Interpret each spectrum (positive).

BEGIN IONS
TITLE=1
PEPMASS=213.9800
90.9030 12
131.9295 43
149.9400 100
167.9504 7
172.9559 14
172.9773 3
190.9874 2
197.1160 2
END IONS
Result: Likely inorganic or metal-containing ion. Estimated probability 0.80. tR 799 s.

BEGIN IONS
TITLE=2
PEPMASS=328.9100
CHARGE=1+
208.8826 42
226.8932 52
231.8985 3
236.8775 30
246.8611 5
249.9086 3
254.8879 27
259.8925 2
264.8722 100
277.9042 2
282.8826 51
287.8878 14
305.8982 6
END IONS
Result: Likely inorganic or metal-containing ion. Estimated probability 0.80. tR 789 s.

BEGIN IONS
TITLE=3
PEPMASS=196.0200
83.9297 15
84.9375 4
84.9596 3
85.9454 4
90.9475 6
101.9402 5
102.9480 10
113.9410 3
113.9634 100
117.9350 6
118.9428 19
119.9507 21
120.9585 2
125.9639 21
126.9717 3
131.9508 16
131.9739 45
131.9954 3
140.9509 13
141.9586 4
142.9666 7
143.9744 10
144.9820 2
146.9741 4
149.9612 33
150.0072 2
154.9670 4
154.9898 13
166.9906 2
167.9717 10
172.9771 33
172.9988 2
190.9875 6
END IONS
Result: Likely inorganic or metal-containing ion. Estimated probability 0.80. tR 791 s.

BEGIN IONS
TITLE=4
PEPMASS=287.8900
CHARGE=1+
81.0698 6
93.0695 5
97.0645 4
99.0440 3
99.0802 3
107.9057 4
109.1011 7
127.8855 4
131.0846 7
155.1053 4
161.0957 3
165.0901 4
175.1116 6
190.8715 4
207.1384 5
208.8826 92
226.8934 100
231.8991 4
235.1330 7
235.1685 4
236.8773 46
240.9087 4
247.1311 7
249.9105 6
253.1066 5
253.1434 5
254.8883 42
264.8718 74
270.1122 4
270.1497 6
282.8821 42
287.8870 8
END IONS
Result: Likely inorganic or metal-containing ion. Estimated probability 0.80. tR 790 s.

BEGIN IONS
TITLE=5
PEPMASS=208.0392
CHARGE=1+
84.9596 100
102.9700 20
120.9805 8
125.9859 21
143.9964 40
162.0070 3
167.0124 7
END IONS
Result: Reads as calcium adduct ion (CaC7H10N3O2+). Estimated probability 0.80. tR 790 s.

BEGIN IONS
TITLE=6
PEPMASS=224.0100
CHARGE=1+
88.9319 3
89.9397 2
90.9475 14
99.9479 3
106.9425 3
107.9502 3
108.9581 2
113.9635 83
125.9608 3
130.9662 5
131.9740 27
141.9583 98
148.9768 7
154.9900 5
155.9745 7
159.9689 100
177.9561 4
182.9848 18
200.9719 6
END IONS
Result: Likely inorganic or metal-containing ion. Estimated probability 0.80. tR 797 s.

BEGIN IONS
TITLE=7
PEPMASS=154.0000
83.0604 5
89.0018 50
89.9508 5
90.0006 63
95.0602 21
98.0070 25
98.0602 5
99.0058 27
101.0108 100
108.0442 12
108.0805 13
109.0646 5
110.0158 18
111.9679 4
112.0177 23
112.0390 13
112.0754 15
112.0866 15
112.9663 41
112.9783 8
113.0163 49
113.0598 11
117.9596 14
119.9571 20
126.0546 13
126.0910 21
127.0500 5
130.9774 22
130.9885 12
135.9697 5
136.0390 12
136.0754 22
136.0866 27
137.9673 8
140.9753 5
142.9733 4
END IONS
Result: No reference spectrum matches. No formula scored well. tR 791 s.

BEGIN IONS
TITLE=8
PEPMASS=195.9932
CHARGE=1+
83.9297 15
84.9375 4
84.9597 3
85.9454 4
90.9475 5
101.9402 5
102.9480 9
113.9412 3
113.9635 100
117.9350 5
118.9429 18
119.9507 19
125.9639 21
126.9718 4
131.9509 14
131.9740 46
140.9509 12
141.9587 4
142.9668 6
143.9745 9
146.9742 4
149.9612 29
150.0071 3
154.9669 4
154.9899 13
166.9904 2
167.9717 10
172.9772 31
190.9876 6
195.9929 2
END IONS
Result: Likely inorganic or metal-containing ion. Estimated probability 0.80. tR 790 s.

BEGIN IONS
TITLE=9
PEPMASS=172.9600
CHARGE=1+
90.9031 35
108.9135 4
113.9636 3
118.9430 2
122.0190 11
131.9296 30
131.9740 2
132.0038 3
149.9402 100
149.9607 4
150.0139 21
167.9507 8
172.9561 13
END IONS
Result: Likely inorganic or metal-containing ion. Estimated probability 0.80. tR 791 s.

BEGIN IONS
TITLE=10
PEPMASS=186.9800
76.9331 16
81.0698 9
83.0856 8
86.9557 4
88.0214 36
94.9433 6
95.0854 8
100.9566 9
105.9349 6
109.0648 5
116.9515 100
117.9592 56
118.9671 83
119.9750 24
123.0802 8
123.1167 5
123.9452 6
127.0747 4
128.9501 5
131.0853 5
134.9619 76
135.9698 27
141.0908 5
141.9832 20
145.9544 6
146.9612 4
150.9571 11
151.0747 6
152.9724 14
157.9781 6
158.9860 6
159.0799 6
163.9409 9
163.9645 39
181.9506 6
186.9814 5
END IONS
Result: Likely inorganic or metal-containing ion. Estimated probability 0.80. tR 793 s.

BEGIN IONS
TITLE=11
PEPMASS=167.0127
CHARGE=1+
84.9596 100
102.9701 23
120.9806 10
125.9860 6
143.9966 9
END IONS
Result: Likely inorganic or metal-containing ion. Estimated probability 0.80. tR 794 s.

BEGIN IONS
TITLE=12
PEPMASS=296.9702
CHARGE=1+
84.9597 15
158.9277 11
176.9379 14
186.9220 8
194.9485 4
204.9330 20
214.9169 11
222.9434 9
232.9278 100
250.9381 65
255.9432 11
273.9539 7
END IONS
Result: Likely inorganic or metal-containing ion. Estimated probability 0.80. tR 792 s.

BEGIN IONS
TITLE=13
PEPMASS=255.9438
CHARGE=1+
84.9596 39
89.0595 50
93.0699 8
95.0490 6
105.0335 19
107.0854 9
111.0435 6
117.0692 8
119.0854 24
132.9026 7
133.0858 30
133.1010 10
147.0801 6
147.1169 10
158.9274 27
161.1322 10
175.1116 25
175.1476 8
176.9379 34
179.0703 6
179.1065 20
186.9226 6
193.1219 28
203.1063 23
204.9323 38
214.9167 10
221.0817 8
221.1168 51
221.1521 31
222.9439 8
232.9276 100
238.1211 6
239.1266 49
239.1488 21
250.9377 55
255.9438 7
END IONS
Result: Likely inorganic or metal-containing ion. A better scan would help confirm this. Estimated probability 0.78. tR 800 s.

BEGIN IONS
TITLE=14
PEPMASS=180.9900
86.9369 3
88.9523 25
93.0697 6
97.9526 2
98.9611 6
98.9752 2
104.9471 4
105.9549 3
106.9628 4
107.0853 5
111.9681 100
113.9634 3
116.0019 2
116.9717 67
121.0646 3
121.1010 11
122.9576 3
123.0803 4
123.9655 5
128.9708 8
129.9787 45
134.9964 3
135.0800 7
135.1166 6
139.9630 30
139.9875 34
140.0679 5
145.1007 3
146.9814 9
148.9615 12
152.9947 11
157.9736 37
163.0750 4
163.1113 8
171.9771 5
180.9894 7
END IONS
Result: Likely inorganic or metal-containing ion. Estimated probability 0.80. tR 792 s.

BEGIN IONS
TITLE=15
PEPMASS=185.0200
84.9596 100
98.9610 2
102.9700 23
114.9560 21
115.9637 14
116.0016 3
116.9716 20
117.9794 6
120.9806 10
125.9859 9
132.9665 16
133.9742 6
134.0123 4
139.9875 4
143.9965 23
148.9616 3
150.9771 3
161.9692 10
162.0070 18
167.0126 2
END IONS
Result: Likely inorganic or metal-containing ion. Estimated probability 0.80. tR 799 s.

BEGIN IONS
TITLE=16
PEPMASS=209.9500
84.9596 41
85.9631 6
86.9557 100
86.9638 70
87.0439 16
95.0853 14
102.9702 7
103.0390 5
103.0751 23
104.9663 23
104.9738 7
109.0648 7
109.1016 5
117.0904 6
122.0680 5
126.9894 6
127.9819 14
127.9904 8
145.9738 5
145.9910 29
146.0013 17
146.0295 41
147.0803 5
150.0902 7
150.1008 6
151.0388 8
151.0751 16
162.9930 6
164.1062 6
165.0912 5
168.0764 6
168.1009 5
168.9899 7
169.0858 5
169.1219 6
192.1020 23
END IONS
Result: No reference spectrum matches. No formula scored well. tR 794 s.
